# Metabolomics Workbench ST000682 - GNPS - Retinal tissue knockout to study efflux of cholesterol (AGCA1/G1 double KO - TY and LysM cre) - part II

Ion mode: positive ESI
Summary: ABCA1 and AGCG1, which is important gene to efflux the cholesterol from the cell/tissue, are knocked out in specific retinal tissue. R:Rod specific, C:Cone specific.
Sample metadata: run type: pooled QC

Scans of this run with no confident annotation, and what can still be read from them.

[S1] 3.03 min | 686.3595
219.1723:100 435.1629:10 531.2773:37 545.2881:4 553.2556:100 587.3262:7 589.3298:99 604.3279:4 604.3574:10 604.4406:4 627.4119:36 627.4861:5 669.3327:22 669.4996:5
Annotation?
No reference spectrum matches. Candidate ion formulas, none certain: C43H48N3O5+ (81% of fragment height). Neutral losses: NH3 to 669.3327.

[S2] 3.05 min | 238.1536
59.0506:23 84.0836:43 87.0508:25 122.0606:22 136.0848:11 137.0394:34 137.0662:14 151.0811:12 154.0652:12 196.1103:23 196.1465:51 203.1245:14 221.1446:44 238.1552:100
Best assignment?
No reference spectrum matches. No confident formula. Small ions: 122.0606 C7H8NO+.

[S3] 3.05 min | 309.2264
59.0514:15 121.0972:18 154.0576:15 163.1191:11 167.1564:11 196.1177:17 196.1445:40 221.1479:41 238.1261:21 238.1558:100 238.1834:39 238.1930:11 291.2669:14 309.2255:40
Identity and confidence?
Best ion formula, uncertain: C15H33O6+. The call may need more than this one scan.

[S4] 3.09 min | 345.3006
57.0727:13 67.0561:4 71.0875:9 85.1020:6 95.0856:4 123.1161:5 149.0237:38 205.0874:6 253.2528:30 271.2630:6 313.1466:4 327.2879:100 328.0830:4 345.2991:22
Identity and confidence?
Probably MG 17:0, C20H40O4, as [M+H]+. Confidence 0.79.
Peaks:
- m/z 345.2991 precursor
- m/z 327.2879 C20H39O3+ loss of H2O
- m/z 271.2630 C17H35O2+ loss of C3H6O2
- m/z 253.2528 C17H33O+ loss of C3H8O3
- m/z 123.1161 C9H15+
- m/z 95.0856 C7H11+
- m/z 85.1020 C6H13+

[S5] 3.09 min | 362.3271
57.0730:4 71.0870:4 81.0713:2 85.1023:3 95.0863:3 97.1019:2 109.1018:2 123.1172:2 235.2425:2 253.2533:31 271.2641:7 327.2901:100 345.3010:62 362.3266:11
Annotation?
Probably MG 17:0, C20H40O4, as [M+NH4]+. Confidence 0.83.
Peaks:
- m/z 362.3266 precursor
- m/z 345.3010 C20H41O4+ loss of NH3
- m/z 327.2901 C20H39O3+ loss of H2O + NH3
- m/z 271.2641 C17H35O2+ loss of C3H9NO2
- m/z 253.2533 C17H33O+

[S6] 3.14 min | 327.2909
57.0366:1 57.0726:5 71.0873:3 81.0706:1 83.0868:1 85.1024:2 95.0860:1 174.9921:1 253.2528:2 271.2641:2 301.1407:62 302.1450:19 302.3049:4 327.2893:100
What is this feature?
Best ion formula, uncertain: C20H39O3+. A better scan would help confirm this.

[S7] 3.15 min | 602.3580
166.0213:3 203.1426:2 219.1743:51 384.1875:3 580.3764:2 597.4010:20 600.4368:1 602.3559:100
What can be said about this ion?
[M+Na]+ of C34H49N3O5, probably Cn1c(=O)n(Cc2cc(C(C)(C)C)c(O)c(C(C)(C)C)c2)c(=O)n(Cc2cc(C(C)(C)C)c(O)c(C(C)(C)C)c2)c1=O. Confidence 0.77.
Peaks:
- m/z 602.3559 precursor
- m/z 384.1875 C19H27N3NaO4+
- m/z 219.1743 C15H23O+ (piece *Cc1cc(C(C)(C)C)c(O)c(C(C)(C)C)c1)
- m/z 166.0213 C4H5N3NaO3+
Structure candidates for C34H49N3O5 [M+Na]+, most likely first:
- Cn1c(=O)n(Cc2cc(C(C)(C)C)c(O)c(C(C)(C)C)c2)c(=O)n(Cc2cc(C(C)(C)C)c(O)c(C(C)(C)C)c2)c1=O (77%)
- something else (23%)

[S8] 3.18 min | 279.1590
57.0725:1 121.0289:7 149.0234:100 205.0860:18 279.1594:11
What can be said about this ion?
Tentatively Dibutyl phthalate, CCCCOC(=O)c1ccccc1C(=O)OCCCC or a related isomer (C16H22O4, [M+H]+). Confidence 0.52.
Peaks:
- m/z 279.1594 precursor
- m/z 205.0860 C12H13O3+ loss of C4H10O
- m/z 149.0234 C8H5O3+
- m/z 121.0289 C7H5O2+
Structure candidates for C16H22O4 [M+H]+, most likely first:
- Dibutyl phthalate, CCCCOC(=O)c1ccccc1C(=O)OCCCC (36%)
- Butyl isobutyl phthalate, CCCCOC(=O)c1ccccc1C(=O)OCC(C)C (10%)
- Octyl hydrogen phthalate, CCCCCCCCOC(=O)c1ccccc1C(=O)O (9%)
- Diisobutyl phthalate, CC(C)COC(=O)c1ccccc1C(=O)OCC(C)C (6%)
- something else (39%)

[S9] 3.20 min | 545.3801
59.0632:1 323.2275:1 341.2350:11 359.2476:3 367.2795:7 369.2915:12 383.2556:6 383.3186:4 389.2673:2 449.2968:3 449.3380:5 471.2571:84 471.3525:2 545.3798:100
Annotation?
Best ion formula, uncertain: C31H54NaO6+. A better scan would help confirm this.

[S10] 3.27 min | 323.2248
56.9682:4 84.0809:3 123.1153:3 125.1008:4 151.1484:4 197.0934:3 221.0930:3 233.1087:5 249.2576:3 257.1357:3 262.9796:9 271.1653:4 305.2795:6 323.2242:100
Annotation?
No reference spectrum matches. No confident formula. Small ions: 151.1484 C11H19+, 84.0809 C5H10N+. Commonly read as 84.0809 (lysine or pipecolate immonium), though other structures fit.

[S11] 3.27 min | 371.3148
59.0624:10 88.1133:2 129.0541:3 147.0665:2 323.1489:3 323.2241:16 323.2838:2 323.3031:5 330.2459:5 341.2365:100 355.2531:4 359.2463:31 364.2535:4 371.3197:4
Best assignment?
Best ion formula, uncertain: C22H43O4+. A better scan would help confirm this. Some main peaks are unassigned, so the spectrum may be mixed.

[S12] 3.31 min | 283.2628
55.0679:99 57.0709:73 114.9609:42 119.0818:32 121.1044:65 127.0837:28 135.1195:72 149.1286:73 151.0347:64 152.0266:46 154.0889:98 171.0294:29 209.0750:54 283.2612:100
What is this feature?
C18H35O2+; most likely C18H34O2 as [M+H]+. No structure assigned. Some main peaks are unassigned, so the spectrum may be mixed.

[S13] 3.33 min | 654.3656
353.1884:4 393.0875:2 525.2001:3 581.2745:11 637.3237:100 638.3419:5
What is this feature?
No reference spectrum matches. Candidate ion formulas, none certain: C37H52NO9+ (94% of fragment height).

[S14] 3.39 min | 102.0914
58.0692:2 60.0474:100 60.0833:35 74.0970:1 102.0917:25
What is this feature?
Best ion formula, uncertain: C5H12NO+. Some main peaks are unassigned, so the spectrum may be mixed.

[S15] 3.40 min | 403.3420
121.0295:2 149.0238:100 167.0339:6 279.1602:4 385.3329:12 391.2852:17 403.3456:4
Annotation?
C23H47O5+; most likely C23H46O5 as [M+H]+. No structure assigned.

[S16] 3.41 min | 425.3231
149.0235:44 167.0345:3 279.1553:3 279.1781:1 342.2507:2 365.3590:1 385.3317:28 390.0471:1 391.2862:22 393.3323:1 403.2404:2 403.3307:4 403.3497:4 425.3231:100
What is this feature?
Best ion formula, uncertain: C23H46NaO5+. This ion alone may not settle the call.

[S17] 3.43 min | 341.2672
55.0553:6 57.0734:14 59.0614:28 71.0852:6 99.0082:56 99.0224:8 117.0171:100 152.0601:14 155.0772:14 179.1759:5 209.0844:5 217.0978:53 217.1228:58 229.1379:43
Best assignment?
Best ion formula, uncertain: C20H37O4+. A better scan would help confirm this.

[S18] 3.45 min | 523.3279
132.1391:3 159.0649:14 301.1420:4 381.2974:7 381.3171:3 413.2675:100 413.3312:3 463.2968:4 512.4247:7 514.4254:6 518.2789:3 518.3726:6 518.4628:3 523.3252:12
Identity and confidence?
Best ion formula, uncertain: C29H47O8+. Confidence 0.61.
Peaks:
- m/z 523.3252 precursor
- m/z 413.2675 C26H37O4+
- m/z 159.0649 C7H11O4+

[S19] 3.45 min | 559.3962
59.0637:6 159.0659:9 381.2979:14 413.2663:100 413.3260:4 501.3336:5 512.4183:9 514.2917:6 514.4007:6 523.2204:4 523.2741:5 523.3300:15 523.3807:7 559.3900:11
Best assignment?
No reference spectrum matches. Candidate ion formulas, none certain: C29H55N2O8+ (57% of fragment height).

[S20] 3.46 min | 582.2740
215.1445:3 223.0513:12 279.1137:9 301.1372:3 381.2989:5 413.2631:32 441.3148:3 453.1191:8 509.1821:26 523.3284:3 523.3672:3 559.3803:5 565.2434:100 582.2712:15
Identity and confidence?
Best ion formula, uncertain: C29H46NO7P2+.

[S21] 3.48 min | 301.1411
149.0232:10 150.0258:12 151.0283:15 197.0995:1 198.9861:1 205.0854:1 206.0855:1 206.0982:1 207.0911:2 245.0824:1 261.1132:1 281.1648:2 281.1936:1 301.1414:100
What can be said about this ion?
Ion formula C16H22NaO4+; adduct and structure open.

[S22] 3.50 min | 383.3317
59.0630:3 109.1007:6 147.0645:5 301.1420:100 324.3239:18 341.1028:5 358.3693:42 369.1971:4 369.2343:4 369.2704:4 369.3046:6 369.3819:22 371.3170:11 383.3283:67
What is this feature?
Best ion formula, uncertain: C27H43O+. The call may need more than this one scan. Some main peaks are unassigned, so the spectrum may be mixed.

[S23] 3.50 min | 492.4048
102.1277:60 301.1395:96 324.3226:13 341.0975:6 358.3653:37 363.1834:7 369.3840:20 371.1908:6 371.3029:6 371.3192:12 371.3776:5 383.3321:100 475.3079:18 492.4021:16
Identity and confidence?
Best ion formula, uncertain: C30H54NO4+.

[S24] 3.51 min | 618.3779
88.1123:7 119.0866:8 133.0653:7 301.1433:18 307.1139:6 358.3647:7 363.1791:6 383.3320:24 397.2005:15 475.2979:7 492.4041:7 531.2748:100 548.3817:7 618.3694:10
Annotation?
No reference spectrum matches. No confident formula. Small ions: 119.0866 C9H11+, 88.1123 C5H14N+.

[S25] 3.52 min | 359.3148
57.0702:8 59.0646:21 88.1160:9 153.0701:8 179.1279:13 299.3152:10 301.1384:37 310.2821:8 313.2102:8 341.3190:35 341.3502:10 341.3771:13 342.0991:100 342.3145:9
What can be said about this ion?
Best ion formula, uncertain: C21H43O4+. A better scan would help confirm this.

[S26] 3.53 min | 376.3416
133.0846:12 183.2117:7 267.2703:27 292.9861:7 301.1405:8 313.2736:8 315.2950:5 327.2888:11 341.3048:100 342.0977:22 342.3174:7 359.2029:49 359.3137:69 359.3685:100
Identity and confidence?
C21H46NO4+; most likely C21H42O4 as [M+NH4]+. No structure assigned. Likely class: Glycerolipids. Confidence 0.95.
Peaks:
- m/z 359.3137 C21H43O4+ loss of NH3
- m/z 341.3048 C21H41O3+ loss of H2O + NH3
- m/z 327.2888 C20H39O3+ loss of CH7NO
- m/z 313.2736 C19H37O3+ loss of C2H9NO
- m/z 267.2703 C18H35O+
- m/z 183.2117 C13H27+

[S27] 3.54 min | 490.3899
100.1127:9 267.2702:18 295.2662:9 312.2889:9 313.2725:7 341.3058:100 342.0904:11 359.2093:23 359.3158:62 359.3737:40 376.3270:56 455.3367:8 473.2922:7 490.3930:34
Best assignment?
Best ion formula, uncertain: C30H52NO4+. Confidence 0.86.
Peaks:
- m/z 490.3930 precursor
- m/z 359.3158 C21H43O4+
- m/z 341.3058 C21H41O3+
- m/z 313.2725 C19H37O3+
- m/z 312.2889 C19H38NO2+
- m/z 267.2702 C18H35O+
- m/z 100.1127 C6H14N+
Structure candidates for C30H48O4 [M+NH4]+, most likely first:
- Hederagenin, CC1(C)CCC2(C(=O)O)CCC3(C)C(=CCC4C5(C)CCC(O)C(C)(CO)C5CCC43C)C2C1 (10%)
- Echinocystic acid, CC1(C)CCC2(C(=O)O)C(O)CC3(C)C(=CCC4C5(C)CCC(O)C(C)(C)C5CCC43C)C2C1 (4%)
- something else (86%)

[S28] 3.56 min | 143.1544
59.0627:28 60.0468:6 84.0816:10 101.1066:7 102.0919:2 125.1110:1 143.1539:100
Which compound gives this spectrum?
C8H19N2+; most likely C8H18N2 as [M+H]+. No structure assigned.

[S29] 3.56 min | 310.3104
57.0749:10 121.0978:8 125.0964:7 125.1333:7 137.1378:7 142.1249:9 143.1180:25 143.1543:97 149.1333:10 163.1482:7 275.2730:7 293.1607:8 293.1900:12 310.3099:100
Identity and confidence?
Best ion formula, uncertain: C20H40NO+. Some main peaks are unassigned, so the spectrum may be mixed.
